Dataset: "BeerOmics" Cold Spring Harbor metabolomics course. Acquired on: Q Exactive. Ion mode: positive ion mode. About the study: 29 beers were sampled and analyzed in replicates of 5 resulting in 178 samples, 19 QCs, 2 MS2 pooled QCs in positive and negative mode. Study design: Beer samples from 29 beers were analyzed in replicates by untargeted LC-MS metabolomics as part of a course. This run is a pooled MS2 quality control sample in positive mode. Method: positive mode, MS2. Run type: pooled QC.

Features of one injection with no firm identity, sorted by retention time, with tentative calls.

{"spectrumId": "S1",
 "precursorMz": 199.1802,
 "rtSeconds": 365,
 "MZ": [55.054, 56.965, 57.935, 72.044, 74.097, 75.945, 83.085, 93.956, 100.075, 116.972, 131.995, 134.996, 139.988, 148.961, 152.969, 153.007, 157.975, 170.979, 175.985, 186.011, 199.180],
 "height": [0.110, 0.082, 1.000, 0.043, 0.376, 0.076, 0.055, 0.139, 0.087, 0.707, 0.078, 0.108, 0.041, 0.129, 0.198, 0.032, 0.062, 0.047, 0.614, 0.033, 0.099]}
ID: Tentative composition C11H23N2O+. The call may need more than this one scan. Much of the strong signal is not assigned to this ion.

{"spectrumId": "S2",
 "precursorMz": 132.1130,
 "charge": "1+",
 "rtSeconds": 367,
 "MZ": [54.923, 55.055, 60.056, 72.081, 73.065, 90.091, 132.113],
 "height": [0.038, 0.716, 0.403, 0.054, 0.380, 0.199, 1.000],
 "ion": ["", "C4H7+ (CH7N3O lost)", "", "C4H10N+ (CH4N2O lost)", "C4H9O+ (CH5N3 lost)", "C4H12NO+ (CH2N2 lost)", "C5H14N3O+ precursor"]}
ID: Tentatively 4-Guanidino-1-butanol, N=C(N)NCCCCO (C5H13N3O, [M+H]+). Class: Organonitrogen compounds.
Possible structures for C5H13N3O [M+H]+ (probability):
0.67 4-Guanidino-1-butanol, N=C(N)NCCCCO
0.33 other

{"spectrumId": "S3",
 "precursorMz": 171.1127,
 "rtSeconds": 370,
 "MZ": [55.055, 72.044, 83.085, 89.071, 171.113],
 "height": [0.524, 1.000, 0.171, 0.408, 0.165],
 "ion": ["C4H7+ (C4H8N2O2 lost)", "C3H6NO+ (C5H9NO lost)", "C6H11+ (C2H4N2O2 lost)", "C3H9N2O+ (C5H6O lost)", "C8H15N2O2+ precursor"]}
ID: C8H15N2O2+; most likely C8H14N2O2 as [M+H]+. No structure assigned.
Possible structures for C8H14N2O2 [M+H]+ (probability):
0.10 2-methyl-5-propan-2-yl-2,5-dihydropyrazine-3,6-diol, CC1N=C(O)C(C(C)C)N=C1O
0.03 N-(dimethylcarbamoyl)-3-methylbut-2-enamide, CC(C)=CC(=O)NC(=O)N(C)C
0.87 other

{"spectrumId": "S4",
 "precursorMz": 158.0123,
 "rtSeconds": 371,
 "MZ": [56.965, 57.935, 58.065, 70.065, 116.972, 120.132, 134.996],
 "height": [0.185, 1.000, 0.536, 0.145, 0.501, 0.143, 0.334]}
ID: No formula scored well. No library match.

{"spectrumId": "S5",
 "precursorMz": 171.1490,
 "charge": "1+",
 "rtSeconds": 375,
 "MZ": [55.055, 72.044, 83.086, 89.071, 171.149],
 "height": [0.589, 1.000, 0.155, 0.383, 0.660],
 "ion": ["C4H7+ (C5H12N2O lost)", "C3H6NO+ (C6H13N lost)", "C6H11+ (C3H8N2O lost)", "C3H9N2O+ (C6H10 lost)", "C9H19N2O+ precursor"]}
ID: [M+H]+ of C9H18N2O, probably 3-Cyclohexyl-1,1-dimethylurea, CN(C)C(=O)NC1CCCCC1.
Possible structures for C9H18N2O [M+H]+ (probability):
0.71 3-Cyclohexyl-1,1-dimethylurea, CN(C)C(=O)NC1CCCCC1
0.29 other

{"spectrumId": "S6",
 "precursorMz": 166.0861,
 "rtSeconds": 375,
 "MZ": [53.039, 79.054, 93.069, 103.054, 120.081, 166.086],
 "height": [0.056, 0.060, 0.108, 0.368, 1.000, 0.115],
 "ion": ["C4H5+ (C5H7NO2 lost)", "C6H7+ (C3H5NO2 lost)", "C7H9+ (C2H3NO2 lost)", "C8H7+ (CH5NO2 lost)", "C8H10N+ (CH2O2 lost)", "C9H12NO2+ precursor"]}
ID: [M+H]+ of C9H11NO2; probably Phenylalanine, NC(Cc1ccccc1)C(=O)O or a near isomer.
Possible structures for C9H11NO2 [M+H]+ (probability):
0.48 Phenylalanine, NC(Cc1ccccc1)C(=O)O
0.52 other

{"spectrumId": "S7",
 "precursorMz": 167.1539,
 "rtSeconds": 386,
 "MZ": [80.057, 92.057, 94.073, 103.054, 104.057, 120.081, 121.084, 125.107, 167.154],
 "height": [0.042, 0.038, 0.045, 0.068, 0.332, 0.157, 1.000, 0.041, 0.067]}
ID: Tentative composition C10H19N2+. Much of the strong signal is not assigned to this ion.

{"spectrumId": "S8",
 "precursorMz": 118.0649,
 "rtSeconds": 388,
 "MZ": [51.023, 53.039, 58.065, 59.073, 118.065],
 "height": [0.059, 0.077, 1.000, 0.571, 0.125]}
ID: Ion formula C8H8N+; adduct and structure open.

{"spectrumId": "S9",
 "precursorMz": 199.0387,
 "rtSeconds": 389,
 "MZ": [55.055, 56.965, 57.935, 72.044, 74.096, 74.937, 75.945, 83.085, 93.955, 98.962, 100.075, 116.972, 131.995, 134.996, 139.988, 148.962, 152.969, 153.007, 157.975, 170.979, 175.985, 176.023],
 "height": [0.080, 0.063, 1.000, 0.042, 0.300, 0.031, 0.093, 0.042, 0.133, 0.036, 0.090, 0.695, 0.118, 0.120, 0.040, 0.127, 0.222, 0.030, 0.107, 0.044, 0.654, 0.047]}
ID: Reads as inorganic or metal-containing ion.

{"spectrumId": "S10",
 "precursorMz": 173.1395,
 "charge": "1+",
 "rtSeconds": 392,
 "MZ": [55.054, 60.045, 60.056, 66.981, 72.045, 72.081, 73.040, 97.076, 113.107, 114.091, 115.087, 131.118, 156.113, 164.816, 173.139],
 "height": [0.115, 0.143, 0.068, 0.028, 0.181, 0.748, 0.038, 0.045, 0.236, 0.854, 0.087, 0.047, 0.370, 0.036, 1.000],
 "ion": ["C4H7+ (C3H10N4O lost)", "C2H6NO+ (C5H11N3 lost)", "", "", "C3H6NO+ (C4H11N3 lost)", "C4H10N+ (C3H7N3O lost)", "C2H5N2O+ (C5H12N2 lost)", "C5H9N2+ (C2H8N2O lost)", "C6H13N2+ (CH4N2O lost)", "C6H12NO+ (CH5N3 lost)", "C5H11N2O+ (C2H6N2 lost)", "C6H15N2O+ (CH2N2 lost)", "C7H14N3O+ (NH3 lost)", "", "C7H17N4O+ precursor"]}
ID: [M+H]+ of C7H16N4O, probably Acetylagmatine, CC(=O)NCCCCNC(=N)N. Class: Carboxylic acids and derivatives.
Possible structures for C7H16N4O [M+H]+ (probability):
0.79 Acetylagmatine, CC(=O)NCCCCNC(=N)N
0.21 other

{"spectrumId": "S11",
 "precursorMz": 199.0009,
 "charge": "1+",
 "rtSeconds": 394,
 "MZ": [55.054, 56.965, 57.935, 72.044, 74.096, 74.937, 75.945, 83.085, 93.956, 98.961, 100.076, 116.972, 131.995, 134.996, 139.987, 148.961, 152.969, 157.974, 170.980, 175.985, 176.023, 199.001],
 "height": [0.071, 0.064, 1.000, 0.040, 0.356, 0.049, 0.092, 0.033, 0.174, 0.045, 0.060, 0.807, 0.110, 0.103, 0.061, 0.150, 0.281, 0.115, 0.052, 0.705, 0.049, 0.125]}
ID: Reads as inorganic or metal-containing ion.

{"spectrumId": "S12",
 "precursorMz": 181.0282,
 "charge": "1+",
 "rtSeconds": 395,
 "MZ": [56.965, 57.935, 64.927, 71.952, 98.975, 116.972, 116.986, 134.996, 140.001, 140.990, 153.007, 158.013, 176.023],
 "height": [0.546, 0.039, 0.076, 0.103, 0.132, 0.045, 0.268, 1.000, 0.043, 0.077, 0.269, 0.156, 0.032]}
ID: Reads as calcium adduct ion (CaC6H9N2O2+).

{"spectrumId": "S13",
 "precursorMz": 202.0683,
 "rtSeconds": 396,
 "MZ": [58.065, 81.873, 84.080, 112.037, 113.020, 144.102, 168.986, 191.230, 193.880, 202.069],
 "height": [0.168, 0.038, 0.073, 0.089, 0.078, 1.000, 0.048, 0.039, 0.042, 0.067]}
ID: By mass alone: 58.065 C3H8N+. No formula scored well. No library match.

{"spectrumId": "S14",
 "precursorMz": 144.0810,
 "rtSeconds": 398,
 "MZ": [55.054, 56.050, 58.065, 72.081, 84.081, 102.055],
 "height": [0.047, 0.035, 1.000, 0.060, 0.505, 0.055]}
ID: Tentative composition C10H10N+. Possibly formed in the source.

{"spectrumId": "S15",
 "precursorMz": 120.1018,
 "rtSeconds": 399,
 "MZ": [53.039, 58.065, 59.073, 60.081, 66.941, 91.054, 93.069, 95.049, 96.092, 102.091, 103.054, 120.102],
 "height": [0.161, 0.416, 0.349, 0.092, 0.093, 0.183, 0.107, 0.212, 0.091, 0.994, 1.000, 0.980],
 "ion": ["C4H5+ (CH9NO2 lost)", "C3H8N+ (C2H6O2 lost)", "", "C3H10N+ (C2H4O2 lost)", "", "", "", "", "", "C5H12NO+ (H2O lost)", "", "C5H14NO2+ precursor"]}
ID: C5H14NO2+; most likely C5H13NO2 as [M+H]+. No structure assigned.
Possible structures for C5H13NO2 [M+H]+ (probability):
0.24 Methyldiethanolamine, CN(CCO)CCO
0.76 other

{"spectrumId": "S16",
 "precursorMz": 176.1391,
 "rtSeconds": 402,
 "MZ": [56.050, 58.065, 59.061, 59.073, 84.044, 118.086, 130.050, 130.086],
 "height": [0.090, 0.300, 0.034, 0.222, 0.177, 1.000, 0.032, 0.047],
 "ion": ["C3H6N+ (C4H12N2O2 lost)", "C3H8N+ (C4H10N2O2 lost)", "", "", "C4H6NO+ (C3H12N2O lost)", "C5H12NO2+ (C2H6N2 lost)", "", "C6H12NO2+ (CH6N2 lost)"]}
ID: Tentative composition C7H18N3O2+.

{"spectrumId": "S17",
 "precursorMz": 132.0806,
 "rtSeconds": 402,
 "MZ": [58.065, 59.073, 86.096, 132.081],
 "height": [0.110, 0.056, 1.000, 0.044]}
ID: Tentative composition C9H10N+. Much of the strong signal is not assigned to this ion.

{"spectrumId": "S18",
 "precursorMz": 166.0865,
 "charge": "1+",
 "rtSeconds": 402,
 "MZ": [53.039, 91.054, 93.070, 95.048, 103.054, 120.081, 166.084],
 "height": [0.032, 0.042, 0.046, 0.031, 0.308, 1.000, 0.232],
 "ion": ["", "C7H7+ (C2H5NO2 lost)", "C7H9+ (C2H3NO2 lost)", "", "C8H7+ (CH5NO2 lost)", "C8H10N+ (CH2O2 lost)", ""]}
ID: [M+H]+ of C9H11NO2; probably Phenylalanine, NC(Cc1ccccc1)C(=O)O or a near isomer.
Possible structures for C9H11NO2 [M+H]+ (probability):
0.48 Phenylalanine, NC(Cc1ccccc1)C(=O)O
0.52 other

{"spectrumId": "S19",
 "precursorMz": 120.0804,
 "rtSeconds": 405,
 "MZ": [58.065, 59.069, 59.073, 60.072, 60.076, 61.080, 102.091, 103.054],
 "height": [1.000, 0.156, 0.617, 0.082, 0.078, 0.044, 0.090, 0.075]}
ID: By mass alone: 103.054 C8H7+, 58.065 C3H8N+. Tentative formulas, best first: C8H10N+ (56% of fragment height). If right, neutral C8H9N, [M+H]+. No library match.
